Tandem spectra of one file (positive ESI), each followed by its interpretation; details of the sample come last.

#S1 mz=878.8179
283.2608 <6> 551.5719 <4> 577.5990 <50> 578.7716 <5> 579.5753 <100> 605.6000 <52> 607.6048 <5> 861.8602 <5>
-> Best ion formula, uncertain: C55H108NO6+. A better scan would help confirm this. Eluted at 29.0 min.

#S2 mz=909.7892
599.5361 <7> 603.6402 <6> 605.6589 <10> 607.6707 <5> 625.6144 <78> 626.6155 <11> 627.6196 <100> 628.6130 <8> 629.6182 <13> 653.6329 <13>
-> Ion formula C57H106NaO6+; adduct and structure open. A better scan would help confirm this. Eluted at 29.1 min.

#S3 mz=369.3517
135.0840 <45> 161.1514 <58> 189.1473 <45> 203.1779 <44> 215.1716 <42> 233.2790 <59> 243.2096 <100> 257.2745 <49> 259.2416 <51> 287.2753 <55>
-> Best ion formula, uncertain: C27H45+. A better scan would help confirm this. Some main peaks are unassigned, so the spectrum may be mixed. Eluted at 29.1 min.

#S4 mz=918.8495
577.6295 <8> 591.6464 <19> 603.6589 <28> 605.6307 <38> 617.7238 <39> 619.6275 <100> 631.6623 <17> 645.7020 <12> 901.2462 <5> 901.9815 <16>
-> Best ion formula, uncertain: C58H112NO6+. (p = 0.85). Eluted at 29.1 min.
Peak formulas, by exact mass: 577.6295 C40H81O+; 591.6464 C41H83O+

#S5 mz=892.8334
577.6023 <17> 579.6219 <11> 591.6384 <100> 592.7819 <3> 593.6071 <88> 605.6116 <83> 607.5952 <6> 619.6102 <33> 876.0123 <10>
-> Best ion formula, uncertain: C56H110NO6+. A better scan would help confirm this. Eluted at 29.1 min.

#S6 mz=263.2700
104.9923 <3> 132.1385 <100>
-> Best ion formula, uncertain: C14H35N2O2+. (p = 0.74). Eluted at 29.1 min.
Peak formulas, by exact mass: 132.1385 C7H18NO+

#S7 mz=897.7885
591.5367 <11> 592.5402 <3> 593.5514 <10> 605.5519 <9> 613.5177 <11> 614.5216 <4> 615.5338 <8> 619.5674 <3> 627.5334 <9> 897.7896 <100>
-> C56H106NaO6+; most likely C56H106O6 as [M+Na]+. No structure assigned. Class: Glycerolipids. (p = 0.82). Eluted at 29.1 min.
Peak formulas, by exact mass: 591.5367 C38H71O4+; 605.5519 C39H73O4+; 613.5177 C38H70NaO4+; 627.5334 C39H72NaO4+; 897.7896 C56H106NaO6+ precursor

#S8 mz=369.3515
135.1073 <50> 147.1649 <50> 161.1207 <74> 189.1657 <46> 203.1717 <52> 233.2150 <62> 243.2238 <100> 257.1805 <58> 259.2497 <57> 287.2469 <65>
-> Best ion formula, uncertain: C27H45+. A better scan would help confirm this. Some main peaks are unassigned, so the spectrum may be mixed. Eluted at 29.2 min.

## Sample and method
Instrument: LTQ Velos ETD
This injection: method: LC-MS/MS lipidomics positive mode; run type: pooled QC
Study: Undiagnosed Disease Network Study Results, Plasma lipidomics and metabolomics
